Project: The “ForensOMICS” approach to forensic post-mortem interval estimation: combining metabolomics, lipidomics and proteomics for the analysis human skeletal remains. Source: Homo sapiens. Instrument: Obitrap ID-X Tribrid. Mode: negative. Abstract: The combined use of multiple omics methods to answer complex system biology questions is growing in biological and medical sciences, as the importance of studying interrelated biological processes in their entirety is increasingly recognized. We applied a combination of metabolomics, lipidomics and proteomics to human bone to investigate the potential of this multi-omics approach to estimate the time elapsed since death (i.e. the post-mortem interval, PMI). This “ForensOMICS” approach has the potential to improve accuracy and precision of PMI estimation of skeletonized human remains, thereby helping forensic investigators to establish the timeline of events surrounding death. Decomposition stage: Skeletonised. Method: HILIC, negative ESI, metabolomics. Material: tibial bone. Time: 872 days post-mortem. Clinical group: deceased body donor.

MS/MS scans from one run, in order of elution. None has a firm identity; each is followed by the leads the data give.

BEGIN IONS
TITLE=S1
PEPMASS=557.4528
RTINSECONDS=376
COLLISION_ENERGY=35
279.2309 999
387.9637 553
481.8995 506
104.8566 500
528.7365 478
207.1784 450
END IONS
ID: The ion is C36H61O4-. This scan alone may not settle the call. Much of the strong signal is not assigned to this ion.

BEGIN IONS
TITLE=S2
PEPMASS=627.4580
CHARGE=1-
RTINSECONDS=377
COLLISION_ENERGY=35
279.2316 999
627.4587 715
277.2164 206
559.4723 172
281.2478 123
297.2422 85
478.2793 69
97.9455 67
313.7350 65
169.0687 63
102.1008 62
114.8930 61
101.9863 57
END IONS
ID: Ion formula probably C37H64NaO6-. Another ion of the same compound would help confirm this. (p = 0.60)

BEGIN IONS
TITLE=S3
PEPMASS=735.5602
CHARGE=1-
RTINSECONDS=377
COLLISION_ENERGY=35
675.5415 999 C37H76N2O6P- loss of C2H4O2
469.3854 173 C28H53O5-
454.3379 167
288.9025 167
729.4209 165
144.8610 142
92.9895 90
END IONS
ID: Tentatively the lipid PE-Cer 35:0;O2 (C37H77N2O6P, [M+CH3COO]-). This scan alone may not settle the call. (p = 0.52)

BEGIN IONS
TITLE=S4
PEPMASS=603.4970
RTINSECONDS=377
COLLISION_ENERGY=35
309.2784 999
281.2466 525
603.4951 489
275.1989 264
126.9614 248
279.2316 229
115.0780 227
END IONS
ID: C36H68NaO5-; most likely C36H70O5 as [M+Na-2H]-. No structure assigned. Another ion of the same compound would help confirm this. (p = 0.86)

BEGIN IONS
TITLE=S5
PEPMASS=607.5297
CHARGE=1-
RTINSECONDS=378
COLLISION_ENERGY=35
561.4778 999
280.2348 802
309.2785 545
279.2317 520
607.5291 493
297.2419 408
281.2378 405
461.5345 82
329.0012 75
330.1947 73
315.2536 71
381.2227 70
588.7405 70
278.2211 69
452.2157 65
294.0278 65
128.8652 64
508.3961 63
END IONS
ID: Ion formula probably C38H71O5-. Much of the strong signal is not assigned to this ion.

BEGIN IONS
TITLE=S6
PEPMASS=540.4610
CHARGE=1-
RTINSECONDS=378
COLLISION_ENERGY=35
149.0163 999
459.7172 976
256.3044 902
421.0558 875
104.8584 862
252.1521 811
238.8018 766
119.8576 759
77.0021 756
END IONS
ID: Ion formula probably C32H62NO5-. This scan alone may not settle the call. Much of the strong signal is not assigned to this ion.

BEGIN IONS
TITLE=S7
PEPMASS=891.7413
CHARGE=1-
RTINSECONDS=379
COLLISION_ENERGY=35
279.2314 999 C18H31O2-
559.4709 624 C36H63O4-
891.7291 185
297.2420 120 C18H33O3-
281.2471 93 C18H33O2-
277.2167 78 C18H29O2-
619.8939 77
597.4916 76 C39H65O4-
535.3514 54
246.1124 53
155.0856 52 C12H11-
232.2659 51
153.0746 51
139.1445 42
110.1110 35
98.0072 34
109.9113 32
END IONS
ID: Ion formula probably C58H99O6-.

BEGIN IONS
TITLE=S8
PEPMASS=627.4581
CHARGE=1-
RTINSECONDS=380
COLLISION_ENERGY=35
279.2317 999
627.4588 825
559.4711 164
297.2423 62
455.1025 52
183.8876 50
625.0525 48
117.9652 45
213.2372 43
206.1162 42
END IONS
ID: Tentative formulas, best first: C34H63N2O8- 0.22; C39H63O6- 0.10. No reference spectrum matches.

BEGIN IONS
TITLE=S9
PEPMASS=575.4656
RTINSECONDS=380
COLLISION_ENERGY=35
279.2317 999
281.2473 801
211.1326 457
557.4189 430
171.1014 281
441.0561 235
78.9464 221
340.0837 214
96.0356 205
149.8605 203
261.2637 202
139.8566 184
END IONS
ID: Tentative formulas, best first: C36H63O5- 0.56. Top candidate: [M-H]- of C36H64O5. If C36H63O5-: assigned ions: 281.2473 C18H33O2-, 279.2317 C18H31O2-, 211.1326 C12H19O3-, 171.1014 C9H15O3-. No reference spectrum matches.

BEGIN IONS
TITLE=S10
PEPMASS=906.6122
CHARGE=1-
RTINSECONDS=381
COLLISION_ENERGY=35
860.6068 999 C50H87NO8P- loss of CH2O2
314.2278 62
388.9393 61
508.9413 56
426.1239 55
495.3821 52
235.2447 52
340.2063 49
208.1118 47
180.8985 44
130.9848 41
159.8863 38
97.1231 27
96.0437 25
98.0047 24
END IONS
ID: Ion formula probably C51H89NO10P-. This scan alone may not settle the call. (p = 0.72)

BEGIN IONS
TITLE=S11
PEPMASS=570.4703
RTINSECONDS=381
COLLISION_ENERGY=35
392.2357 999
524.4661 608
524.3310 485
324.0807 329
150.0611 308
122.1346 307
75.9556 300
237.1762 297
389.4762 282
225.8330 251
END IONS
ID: Ion formula probably C33H64NO6-. This scan alone may not settle the call. Much of the strong signal is not assigned to this ion. The spectrum may be mixed.

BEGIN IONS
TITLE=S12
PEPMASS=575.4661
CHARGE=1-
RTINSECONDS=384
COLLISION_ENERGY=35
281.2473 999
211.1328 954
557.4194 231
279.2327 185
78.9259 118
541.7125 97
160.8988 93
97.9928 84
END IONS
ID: Tentative formulas, best first: C36H63O5- 0.67. Top candidate: [M-H]- of C36H64O5. If C36H63O5-: assigned ions: 281.2473 C18H33O2-, 279.2327 C18H31O2-, 211.1328 C12H19O3-. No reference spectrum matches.

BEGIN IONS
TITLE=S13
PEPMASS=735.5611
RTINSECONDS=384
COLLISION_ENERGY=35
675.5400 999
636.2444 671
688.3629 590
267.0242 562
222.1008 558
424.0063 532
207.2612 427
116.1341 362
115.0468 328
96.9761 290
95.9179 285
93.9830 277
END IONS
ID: Ion formula probably C39H80N2O8P-. This scan alone may not settle the call. Much of the strong signal is not assigned to this ion.

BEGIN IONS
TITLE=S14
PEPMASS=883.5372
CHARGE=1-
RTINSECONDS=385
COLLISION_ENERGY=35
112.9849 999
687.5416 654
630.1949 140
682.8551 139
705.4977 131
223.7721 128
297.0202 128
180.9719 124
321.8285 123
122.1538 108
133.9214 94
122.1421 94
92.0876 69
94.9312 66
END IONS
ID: Ion formula probably C47H80O13P-. This scan alone may not settle the call. Much of the strong signal is not assigned to this ion.

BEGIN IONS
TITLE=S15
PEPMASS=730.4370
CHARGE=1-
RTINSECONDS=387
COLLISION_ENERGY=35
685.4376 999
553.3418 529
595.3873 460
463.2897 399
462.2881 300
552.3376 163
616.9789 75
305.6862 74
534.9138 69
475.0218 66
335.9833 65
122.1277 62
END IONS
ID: Tentative formulas, best first: C37H64NO13- 0.22. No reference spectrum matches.

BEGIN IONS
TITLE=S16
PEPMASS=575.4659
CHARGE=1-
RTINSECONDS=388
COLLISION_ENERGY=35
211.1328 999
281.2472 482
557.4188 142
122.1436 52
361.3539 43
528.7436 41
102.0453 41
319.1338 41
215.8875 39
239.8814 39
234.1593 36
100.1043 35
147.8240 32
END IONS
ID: Tentative formulas, best first: C36H63O5- 0.57. Top candidate: [M-H]- of C36H64O5. If C36H63O5-: main product ions: 281.2472 C18H33O2-, 211.1328 C12H19O3-. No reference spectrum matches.

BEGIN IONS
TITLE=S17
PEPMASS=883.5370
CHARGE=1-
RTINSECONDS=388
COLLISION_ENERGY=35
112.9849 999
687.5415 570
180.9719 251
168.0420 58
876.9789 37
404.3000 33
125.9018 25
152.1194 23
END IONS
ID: Ion formula probably C47H80O13P-. This scan alone may not settle the call. Much of the strong signal is not assigned to this ion.

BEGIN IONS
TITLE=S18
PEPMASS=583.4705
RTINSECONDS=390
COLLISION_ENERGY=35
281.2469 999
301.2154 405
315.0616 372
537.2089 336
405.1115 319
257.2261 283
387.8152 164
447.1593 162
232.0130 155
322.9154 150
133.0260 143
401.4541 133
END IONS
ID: C38H63O4-; most likely C38H64O4 as [M-H]-. No structure assigned. Much of the strong signal is not assigned to this ion.

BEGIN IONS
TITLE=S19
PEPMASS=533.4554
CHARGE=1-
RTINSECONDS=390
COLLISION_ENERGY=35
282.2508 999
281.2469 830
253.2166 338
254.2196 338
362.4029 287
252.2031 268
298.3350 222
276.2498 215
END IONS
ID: Ion formula probably C34H61O4-. Much of the strong signal is not assigned to this ion.

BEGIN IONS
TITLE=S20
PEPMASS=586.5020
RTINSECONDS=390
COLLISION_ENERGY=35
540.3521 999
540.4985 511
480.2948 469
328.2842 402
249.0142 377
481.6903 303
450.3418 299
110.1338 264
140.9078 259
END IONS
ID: Ion formula probably C34H68NO6-. Much of the strong signal is not assigned to this ion.

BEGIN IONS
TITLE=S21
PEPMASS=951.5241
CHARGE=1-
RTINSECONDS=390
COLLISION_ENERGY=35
112.9849 999 C2H2NaO4-
248.9587 279
740.5411 204
304.9070 191
501.3748 191
314.8594 188
137.0461 184 C4H9O5-
437.6693 183
123.0422 110 C5H8NaO2-
100.0931 98
END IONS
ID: Tentatively the lipid PI 38:5 (C47H81O13P, [M-H+HCOONa]-). Another ion of the same compound would help confirm this. (p = 0.65)

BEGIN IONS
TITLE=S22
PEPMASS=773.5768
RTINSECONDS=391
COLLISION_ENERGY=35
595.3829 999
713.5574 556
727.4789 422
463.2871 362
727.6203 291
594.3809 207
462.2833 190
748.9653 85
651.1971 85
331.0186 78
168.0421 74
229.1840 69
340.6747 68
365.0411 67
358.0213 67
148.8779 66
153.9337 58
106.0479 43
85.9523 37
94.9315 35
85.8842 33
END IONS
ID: The ion is C42H82N2O8P-. Much of the strong signal is not assigned to this ion. The spectrum may be mixed.
